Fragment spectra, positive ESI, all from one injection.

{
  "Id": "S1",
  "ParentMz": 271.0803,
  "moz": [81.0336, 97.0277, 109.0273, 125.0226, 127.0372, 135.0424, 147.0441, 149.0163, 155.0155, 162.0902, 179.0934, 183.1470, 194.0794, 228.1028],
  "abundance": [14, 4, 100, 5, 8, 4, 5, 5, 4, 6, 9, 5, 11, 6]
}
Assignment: Tentative composition C12H15O7+. Estimated probability 0.51. Retention 1.0 min.
Annotated peaks: 147.0441 C9H7O2+; 135.0424 C8H7O2+; 127.0372 C6H7O3+; 125.0226 C6H5O3+; 109.0273 C6H5O2+; 97.0277 C5H5O2+; 81.0336 C5H5O+

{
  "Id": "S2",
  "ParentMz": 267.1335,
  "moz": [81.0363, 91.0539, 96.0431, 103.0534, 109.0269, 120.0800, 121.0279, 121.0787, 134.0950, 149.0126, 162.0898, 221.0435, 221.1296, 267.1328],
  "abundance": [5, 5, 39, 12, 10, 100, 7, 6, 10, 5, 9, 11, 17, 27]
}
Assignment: Likely formula C13H18N2O4 ([M+H]+, ion C13H19N2O4+). Estimated probability 0.80. Retention 1.5 min.
Annotated peaks: 267.1328 precursor; 162.0898 C10H12NO+; 134.0950 C9H12N+; 121.0279 C7H5O2+; 120.0800 C8H10N+; 109.0269 C6H5O2+; 103.0534 C8H7+; 96.0431 C5H6NO+; 91.0539 C7H7+

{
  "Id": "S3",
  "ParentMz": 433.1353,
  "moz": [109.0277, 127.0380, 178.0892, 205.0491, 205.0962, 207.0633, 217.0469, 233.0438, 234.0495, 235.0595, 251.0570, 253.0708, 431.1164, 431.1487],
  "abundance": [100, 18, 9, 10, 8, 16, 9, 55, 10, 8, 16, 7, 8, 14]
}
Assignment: Tentative composition C18H25O12+. Another ion of the same compound would help confirm this. Estimated probability 0.61. Retention 1.7 min.
Annotated peaks: 253.0708 C12H13O6+; 235.0595 C12H11O5+; 233.0438 C12H9O5+; 217.0469 C12H9O4+; 207.0633 C11H11O4+; 205.0491 C11H9O4+; 127.0380 C6H7O3+; 109.0277 C6H5O2+

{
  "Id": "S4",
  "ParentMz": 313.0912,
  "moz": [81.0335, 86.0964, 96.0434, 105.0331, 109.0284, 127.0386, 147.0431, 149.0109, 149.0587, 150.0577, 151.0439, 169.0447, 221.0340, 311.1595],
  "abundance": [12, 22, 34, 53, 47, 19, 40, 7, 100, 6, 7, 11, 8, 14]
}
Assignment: By mass alone: 86.0964 C5H12N+. Commonly read as 86.0964 (leucine or isoleucine immonium), though other structures fit. Retention 1.6 min.

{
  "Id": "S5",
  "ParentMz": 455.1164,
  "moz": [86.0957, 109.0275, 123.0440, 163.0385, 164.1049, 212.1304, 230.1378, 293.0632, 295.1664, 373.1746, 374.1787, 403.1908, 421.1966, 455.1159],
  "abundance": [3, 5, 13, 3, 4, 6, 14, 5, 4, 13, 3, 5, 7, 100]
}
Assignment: Neutral losses: C6H10O5 to 293.0632. By mass alone: 86.0957 C5H12N+. Commonly read as 86.0957 (leucine or isoleucine immonium), though other structures fit. Retention 1.1 min.

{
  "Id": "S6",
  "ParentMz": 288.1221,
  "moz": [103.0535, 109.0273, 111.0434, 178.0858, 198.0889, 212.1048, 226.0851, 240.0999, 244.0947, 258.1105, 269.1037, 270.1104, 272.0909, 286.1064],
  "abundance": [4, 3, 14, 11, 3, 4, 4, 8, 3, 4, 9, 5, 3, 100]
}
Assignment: Tentative composition C16H18NO4+. A better scan would help confirm this. Retention 1.3 min.

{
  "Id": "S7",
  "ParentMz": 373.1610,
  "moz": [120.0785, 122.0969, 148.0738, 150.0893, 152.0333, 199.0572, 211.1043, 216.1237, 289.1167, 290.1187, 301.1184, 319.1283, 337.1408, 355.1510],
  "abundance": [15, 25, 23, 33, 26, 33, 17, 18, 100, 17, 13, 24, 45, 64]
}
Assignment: Tentative composition C16H25N2O8+. Another ion of the same compound would help confirm this. Estimated probability 0.57. Retention 1.3 min.
Annotated peaks: 355.1510 C16H23N2O7+ (H2O lost); 319.1283 C16H19N2O5+ (3 H2O lost); 301.1184 C16H17N2O4+ (H8O4 lost); 289.1167 C15H17N2O4+ (CH8O4 lost); 216.1237 C10H18NO4+; 152.0333 C7H6NO3+; 150.0893 C9H12NO+; 148.0738 C9H10NO+; 122.0969 C8H12N+

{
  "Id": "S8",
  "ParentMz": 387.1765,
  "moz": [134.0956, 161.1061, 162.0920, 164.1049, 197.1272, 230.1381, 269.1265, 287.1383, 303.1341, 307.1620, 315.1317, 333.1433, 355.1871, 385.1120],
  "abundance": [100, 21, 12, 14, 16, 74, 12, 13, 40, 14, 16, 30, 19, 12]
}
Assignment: Neutral losses: 3 H2O to 333.1433. By mass alone: 134.0956 C9H12N+. Formula candidates: C17H27N2O8+ (score 0.19, explains 89%). Retention 1.2 min.

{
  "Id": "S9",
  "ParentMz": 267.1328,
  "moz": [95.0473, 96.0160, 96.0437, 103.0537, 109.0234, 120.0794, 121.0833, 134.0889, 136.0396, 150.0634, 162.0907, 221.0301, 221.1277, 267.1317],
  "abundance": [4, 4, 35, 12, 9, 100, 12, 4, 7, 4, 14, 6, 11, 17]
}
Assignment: Likely formula C13H18N2O4 ([M+H]+, ion C13H19N2O4+). Class: Carboxylic acids and derivatives. A better scan would help confirm this. Estimated probability 0.74. Retention 1.5 min.
Annotated peaks: 267.1317 precursor; 221.1277 C12H17N2O2+ (CH2O2 lost); 162.0907 C10H12NO+; 136.0396 C7H6NO2+; 120.0794 C8H10N+; 103.0537 C8H7+; 96.0437 C5H6NO+; 95.0473 C6H7O+

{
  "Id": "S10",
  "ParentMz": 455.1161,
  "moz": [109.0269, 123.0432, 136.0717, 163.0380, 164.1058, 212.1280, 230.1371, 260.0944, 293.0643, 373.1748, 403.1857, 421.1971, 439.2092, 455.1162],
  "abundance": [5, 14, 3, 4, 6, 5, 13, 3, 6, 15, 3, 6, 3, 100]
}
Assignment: Tentative composition C18H24NaO12+. A better scan would help confirm this. Retention 1.1 min.

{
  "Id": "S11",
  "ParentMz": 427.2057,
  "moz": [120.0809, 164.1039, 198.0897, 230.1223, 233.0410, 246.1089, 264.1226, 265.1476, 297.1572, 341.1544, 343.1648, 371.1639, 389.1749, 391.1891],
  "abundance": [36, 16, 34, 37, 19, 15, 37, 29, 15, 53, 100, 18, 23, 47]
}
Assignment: Likely formula C20H30N2O8 ([M+H]+, ion C20H31N2O8+). A better scan would help confirm this. Estimated probability 0.83. Retention 1.6 min.
Ranked candidates for C20H30N2O8 [M+H]+: CC(C)C(NC(=O)C(Cc1ccccc1)NCC(=O)C(O)C(O)C(O)CO)C(=O)O (in silico) (11%); something else (89%)
Annotated peaks: 343.1648 C19H23N2O4+ (CH8O4 lost); 297.1572 C18H21N2O2+; 264.1226 C14H18NO4+; 233.0410 C7H9N2O7+; 198.0897 C13H12NO+; 120.0809 C8H10N+

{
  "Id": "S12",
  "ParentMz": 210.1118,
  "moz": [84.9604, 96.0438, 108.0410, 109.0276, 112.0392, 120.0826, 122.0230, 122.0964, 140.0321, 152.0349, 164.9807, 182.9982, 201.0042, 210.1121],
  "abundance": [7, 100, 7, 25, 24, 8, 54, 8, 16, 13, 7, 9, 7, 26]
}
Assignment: Likely formula C11H15NO3 ([M+H]+, ion C11H16NO3+). Estimated probability 0.88. Retention 1.2 min.
Annotated peaks: 210.1121 precursor; 152.0349 C7H6NO3+ (C4H10 lost); 122.0964 C8H12N+ (C3H4O3 lost); 122.0230 C6H4NO2+ (C5H12O lost); 112.0392 C5H6NO2+ (C6H10O lost); 109.0276 C6H5O2+; 96.0438 C5H6NO+

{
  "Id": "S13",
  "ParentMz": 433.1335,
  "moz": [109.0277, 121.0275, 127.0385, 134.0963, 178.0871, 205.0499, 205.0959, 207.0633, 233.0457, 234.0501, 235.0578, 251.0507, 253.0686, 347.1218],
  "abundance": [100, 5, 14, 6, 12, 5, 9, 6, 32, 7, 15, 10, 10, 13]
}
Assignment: Neutral losses: C12H20O10 to 109.0277. By mass alone: 134.0963 C9H12N+. Retention 1.7 min.

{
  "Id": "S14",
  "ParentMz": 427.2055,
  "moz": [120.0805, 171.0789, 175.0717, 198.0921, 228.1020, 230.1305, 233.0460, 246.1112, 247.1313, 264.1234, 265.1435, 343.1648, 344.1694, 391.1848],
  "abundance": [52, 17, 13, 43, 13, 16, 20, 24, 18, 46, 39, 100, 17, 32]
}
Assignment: Likely formula C20H30N2O8 ([M+H]+, ion C20H31N2O8+). A better scan would help confirm this. Estimated probability 0.86. Retention 1.7 min.
Ranked candidates for C20H30N2O8 [M+H]+: COc1cc(C=CC(=O)NCCCCNCC(=O)C(O)C(O)C(O)CO)ccc1O (in silico) (17%); something else (83%)
Annotated peaks: 391.1848 C20H27N2O6+ (2 H2O lost); 343.1648 C19H23N2O4+ (CH8O4 lost); 265.1435 C15H21O4+; 264.1234 C14H18NO4+; 247.1313 C15H19O3+; 246.1112 C14H16NO3+; 228.1020 C14H14NO2+; 198.0921 C13H12NO+; 175.0717 C6H11N2O4+; 171.0789 C12H11O+; 120.0805 C8H10N+

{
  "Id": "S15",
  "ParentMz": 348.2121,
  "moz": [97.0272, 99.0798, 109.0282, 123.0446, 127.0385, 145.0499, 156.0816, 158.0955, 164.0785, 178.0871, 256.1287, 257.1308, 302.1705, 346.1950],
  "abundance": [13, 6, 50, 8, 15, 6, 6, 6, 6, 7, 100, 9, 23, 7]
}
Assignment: Likely formula C15H29N3O6 ([M+H]+, ion C15H30N3O6+). A better scan would help confirm this. Estimated probability 0.81. Retention 1.8 min.
Annotated peaks: 302.1705 C13H24N3O5+ (C2H6O lost); 158.0955 C11H12N+; 145.0499 C6H9O4+; 127.0385 C6H7O3+; 123.0446 C7H7O2+; 109.0282 C6H5O2+; 99.0798 C6H11O+; 97.0272 C5H5O2+

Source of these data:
Source given for the study: food metagenome
MS platform: maXis
Study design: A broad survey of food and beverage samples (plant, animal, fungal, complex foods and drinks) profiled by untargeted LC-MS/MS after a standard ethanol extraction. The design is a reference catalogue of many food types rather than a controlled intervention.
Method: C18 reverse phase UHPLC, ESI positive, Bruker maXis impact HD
Extract: ethanol-water (9:1)
Material: Vinegar
Food category: food_source_plant
Setting: liquid
Dataset: GFOP - Food - Beverage - Data set 1
